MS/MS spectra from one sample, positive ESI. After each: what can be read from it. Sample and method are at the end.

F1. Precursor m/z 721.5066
strong (>30%): 59.0607 [C2H7N2+]
medium (5-30%): 184.0735 [C5H15NO4P+] 580.5267
ID: Best ion formula, uncertain: C44H70N2O4P+. Another ion of the same compound would help confirm this.

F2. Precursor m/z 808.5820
strong (>30%): 146.9821 184.0732 625.5162 749.5108 808.5900
medium (5-30%): 86.0965 146.1537 513.2951 603.5306
ID: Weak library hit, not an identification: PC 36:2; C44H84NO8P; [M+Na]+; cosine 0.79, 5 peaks. Formula: undetermined. Neutral losses: C3H9N to 749.5108. Low-mass fragments fit 146.1537 C8H20NO+, 86.0965 C5H12N+.

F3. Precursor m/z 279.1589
strong (>30%): 149.0234 [C8H5O3+]
weak (<5%): 57.0703 [C4H9+]
ID: C16H23O4+; most likely C16H22O4 as [M+H]+. No structure assigned. Likely class: Benzene and substituted derivatives.
Candidates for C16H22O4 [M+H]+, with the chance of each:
Dibutyl phthalate, CCCCOC(=O)c1ccccc1C(=O)OCCCC (0.41)
Octyl hydrogen phthalate, CCCCCCCCOC(=O)c1ccccc1C(=O)O (0.09)
Diisobutyl phthalate, CC(C)COC(=O)c1ccccc1C(=O)OCC(C)C (0.06)
Butyl isobutyl phthalate, CCCCOC(=O)c1ccccc1C(=O)OCC(C)C (0.05)
other (0.39)

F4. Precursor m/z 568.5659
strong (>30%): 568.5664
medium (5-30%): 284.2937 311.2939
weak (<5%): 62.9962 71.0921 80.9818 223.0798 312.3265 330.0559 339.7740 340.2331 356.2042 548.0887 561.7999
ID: The ion is C36H74NO3+.

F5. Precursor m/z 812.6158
strong (>30%): 184.0734 [C5H15NO4P+]
ID: C46H87NO8P+; most likely C46H86NO8P as [M+H]+. No structure assigned. Likely class: Glycerophospholipids.

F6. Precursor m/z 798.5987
strong (>30%): 184.0734 [C5H15NO4P+]
medium (5-30%): 185.0772
ID: Best ion formula, uncertain: C45H85NO8P+.

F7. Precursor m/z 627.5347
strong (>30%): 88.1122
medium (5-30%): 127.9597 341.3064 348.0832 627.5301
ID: Best ion formula, uncertain: C41H71O4+. This scan alone may not settle the call. Some main peaks are unassigned, so the spectrum may be mixed.

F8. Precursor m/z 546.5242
strong (>30%): 262.2528 [C18H32N+]
medium (5-30%): 264.2676 [C18H34N+] 280.2639 [C18H34NO+]
weak (<5%): 184.0748 534.2745 546.5235 [precursor]
ID: Tentatively the lipid Cer 36:2;O2 (C36H69NO3, [M+H-H2O]+).

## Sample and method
Source: Homo sapiens
Acquired on: Thermo Q Exactive Orbitrap
Run details: method: positive polarity, reversed-phase C18; extract: butanol-methanol (1:1); material: LNCaP AI cells; strain: LNCaP AI; chromatography: Reversed phase; Acquity CSH C18 (100 x 2.1mm, 1.7um)
Dataset: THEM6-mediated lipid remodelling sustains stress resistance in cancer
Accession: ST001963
